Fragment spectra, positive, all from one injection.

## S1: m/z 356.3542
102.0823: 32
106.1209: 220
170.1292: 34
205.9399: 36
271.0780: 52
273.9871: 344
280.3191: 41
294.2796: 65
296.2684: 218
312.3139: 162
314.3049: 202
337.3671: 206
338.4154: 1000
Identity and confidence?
The ion is C22H46NO2+. Much of the strong signal is not assigned to this ion. RT 32.1 min.

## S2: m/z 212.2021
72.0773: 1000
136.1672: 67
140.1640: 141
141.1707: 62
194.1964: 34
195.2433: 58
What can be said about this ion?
Best ion formula, uncertain: C13H26NO+. Much of the strong signal is not assigned to this ion. RT 32.1 min.

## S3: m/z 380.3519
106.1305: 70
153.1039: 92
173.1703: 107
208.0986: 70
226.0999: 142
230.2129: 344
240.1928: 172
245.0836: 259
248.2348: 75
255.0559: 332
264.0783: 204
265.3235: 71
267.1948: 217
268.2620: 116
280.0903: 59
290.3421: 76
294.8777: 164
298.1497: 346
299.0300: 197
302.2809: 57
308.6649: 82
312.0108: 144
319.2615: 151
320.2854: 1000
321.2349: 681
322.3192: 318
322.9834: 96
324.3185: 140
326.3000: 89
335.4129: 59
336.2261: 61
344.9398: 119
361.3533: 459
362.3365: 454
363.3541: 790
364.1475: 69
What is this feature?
The ion is C22H47NNaO2+. This ion alone may not settle the call. Much of the strong signal is not assigned to this ion. RT 32.2 min.

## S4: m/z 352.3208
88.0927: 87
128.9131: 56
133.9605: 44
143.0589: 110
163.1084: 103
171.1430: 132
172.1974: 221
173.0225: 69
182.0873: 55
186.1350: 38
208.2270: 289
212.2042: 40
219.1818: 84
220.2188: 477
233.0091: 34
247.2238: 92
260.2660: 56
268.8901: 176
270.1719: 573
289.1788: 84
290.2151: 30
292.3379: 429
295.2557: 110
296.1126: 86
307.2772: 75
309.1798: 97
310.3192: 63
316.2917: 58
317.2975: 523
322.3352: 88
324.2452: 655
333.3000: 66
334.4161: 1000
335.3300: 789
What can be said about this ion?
Best ion formula, uncertain: C20H43NNaO2+. This ion alone may not settle the call. Much of the strong signal is not assigned to this ion. RT 32.2 min.

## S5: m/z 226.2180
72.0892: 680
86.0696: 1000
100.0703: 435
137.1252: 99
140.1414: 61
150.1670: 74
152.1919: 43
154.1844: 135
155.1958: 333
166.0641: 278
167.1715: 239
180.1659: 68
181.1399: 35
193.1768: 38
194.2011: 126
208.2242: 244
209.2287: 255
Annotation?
Best ion formula, uncertain: C14H28NO+. This scan alone may not settle the call. Much of the strong signal is not assigned to this ion. RT 32.2 min.

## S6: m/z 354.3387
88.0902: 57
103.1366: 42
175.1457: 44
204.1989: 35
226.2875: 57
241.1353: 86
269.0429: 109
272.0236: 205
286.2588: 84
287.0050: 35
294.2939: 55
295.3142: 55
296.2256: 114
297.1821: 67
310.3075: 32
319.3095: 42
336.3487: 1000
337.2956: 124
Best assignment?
Best ion formula, uncertain: C22H44NO2+. This scan alone may not settle the call. Much of the strong signal is not assigned to this ion. RT 32.2 min.

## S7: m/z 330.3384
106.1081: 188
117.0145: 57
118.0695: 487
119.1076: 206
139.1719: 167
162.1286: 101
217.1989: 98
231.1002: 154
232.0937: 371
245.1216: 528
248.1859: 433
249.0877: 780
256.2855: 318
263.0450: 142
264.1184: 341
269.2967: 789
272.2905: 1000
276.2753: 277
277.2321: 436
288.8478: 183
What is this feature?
The ion is C20H44NO2+. Much of the strong signal is not assigned to this ion. RT 32.2 min.

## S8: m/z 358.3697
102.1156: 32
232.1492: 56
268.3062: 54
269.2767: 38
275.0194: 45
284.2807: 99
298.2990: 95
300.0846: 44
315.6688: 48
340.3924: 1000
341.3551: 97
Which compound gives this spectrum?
Best ion formula, uncertain: C22H48NO2+. Much of the strong signal is not assigned to this ion. RT 32.2 min.

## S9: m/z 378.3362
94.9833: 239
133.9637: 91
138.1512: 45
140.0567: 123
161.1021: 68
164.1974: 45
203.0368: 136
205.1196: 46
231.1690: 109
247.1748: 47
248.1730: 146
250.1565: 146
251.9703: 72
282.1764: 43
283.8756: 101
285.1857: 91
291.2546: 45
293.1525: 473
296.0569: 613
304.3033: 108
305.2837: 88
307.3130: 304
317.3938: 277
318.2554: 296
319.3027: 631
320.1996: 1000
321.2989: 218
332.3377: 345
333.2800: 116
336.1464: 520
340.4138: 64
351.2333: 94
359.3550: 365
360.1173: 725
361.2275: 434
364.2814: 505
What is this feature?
Best ion formula, uncertain: C22H45NNaO2+. This ion alone may not settle the call. Much of the strong signal is not assigned to this ion. RT 32.2 min.

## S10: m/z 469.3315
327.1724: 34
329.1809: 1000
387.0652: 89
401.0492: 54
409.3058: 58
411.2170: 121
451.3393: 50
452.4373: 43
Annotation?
Best ion formula, uncertain: C28H46NaO4+. This scan alone may not settle the call. Much of the strong signal is not assigned to this ion. RT 32.3 min.

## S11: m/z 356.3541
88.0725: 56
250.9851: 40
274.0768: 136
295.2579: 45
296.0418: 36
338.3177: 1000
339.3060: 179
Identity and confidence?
Best ion formula, uncertain: C22H46NO2+. This scan alone may not settle the call. RT 32.3 min.

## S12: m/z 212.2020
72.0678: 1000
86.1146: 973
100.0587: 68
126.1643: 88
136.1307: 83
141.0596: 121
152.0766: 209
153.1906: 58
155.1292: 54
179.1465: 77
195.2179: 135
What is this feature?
Best ion formula, uncertain: C13H26NO+. This scan alone may not settle the call. Much of the strong signal is not assigned to this ion. RT 32.3 min.

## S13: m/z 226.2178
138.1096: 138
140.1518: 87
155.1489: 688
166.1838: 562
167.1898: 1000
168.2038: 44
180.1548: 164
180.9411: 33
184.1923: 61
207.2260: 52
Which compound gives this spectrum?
Best ion formula, uncertain: C14H28NO+. This scan alone may not settle the call. Much of the strong signal is not assigned to this ion. RT 32.3 min.

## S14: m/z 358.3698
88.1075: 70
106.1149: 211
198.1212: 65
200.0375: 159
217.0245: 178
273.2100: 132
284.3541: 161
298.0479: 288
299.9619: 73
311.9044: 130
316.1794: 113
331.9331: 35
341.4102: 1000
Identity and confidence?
Best ion formula, uncertain: C22H48NO2+. RT 32.4 min.

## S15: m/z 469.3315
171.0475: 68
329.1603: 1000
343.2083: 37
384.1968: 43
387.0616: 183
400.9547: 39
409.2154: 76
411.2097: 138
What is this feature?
Best ion formula, uncertain: C28H46NaO4+. This scan alone may not settle the call. Much of the strong signal is not assigned to this ion. RT 32.4 min.

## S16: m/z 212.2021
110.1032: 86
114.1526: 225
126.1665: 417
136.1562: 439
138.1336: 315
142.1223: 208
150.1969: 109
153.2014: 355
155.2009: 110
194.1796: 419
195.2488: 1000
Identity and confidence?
Best ion formula, uncertain: C13H26NO+. Much of the strong signal is not assigned to this ion. RT 32.5 min.

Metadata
Organism or sample type: Homo sapiens
Mass spectrometer: LTQ Orbitrap Velos
Run details: strain: HEK293T; time: 48 h; material: cells; treatment: viral protein NSP1 plasmid
Study: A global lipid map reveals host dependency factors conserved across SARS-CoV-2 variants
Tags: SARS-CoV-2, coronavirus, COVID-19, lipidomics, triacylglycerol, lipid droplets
